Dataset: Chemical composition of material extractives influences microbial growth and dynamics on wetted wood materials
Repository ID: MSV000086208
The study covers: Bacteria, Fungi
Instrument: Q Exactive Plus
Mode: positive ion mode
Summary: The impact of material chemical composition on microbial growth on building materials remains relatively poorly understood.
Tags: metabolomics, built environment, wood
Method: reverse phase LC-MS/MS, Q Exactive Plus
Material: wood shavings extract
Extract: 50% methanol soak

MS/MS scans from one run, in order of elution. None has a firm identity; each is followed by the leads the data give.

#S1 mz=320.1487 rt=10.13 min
**> 40 %** 153.054 [C8H9O3+]
**10–40 %** 163.075 [C10H11O2+]	131.049 [C9H7O+]
**≤ 10 %** 179.070	154.058	149.059	103.054 [C8H7+]
Call: Ion formula probably C17H22NO5+.

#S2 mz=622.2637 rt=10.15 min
**> 40 %** 163.075 [C10H11O2+]	153.054 [C8H9O3+]
**10–40 %** 131.049 [C9H7O+]
**≤ 10 %** 179.070 [C10H11O3+]	164.079	154.058	103.054 [C8H7+]
Call: C34H40NO10+; most likely C17H18O5 as [2M+NH4]+. No structure assigned. Another ion of the same compound would help confirm this.

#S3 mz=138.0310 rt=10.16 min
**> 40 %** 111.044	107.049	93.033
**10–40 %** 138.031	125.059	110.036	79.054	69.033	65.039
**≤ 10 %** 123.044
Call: Losses from the precursor: CO to 110.036. Small ions: 65.039 C5H5+.

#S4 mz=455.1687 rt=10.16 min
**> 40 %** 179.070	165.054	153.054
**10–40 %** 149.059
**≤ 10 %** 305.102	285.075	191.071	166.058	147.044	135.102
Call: Ranked ion formulas (unconfirmed): C25H27O8+ (score 0.46, explains 92%).

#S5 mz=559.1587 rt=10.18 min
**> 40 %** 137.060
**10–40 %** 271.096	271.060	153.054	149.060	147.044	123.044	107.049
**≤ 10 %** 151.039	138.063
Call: Ranked ion formulas (unconfirmed): C31H27O10+ (score 0.17, explains 96%).

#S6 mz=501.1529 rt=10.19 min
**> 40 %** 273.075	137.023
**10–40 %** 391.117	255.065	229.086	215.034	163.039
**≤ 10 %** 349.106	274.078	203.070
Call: Ranked ion formulas (unconfirmed): C29H25O8+ (score 0.17, explains 98%).

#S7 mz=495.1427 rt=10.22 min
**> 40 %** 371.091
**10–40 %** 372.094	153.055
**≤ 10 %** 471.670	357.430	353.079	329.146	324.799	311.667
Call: Ranked ion formulas (unconfirmed): C22H27N2O9S+ (score 0.09, explains 68%); C23H28O10P+ (score 0.09, explains 68%).

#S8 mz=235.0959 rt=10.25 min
**> 40 %** 235.096 [precursor]	217.107	217.086 [C13H13O3+]
**10–40 %** 191.070 [C11H11O3+]	189.091 [C12H13O2+]	177.091 [C11H13O2+]	173.081	155.070 [C8H11O3+]	133.101 [C10H13+]	89.059 [C4H9O2+]
Call: C13H15O4+; most likely C13H14O4 as [M+H]+. No structure assigned.
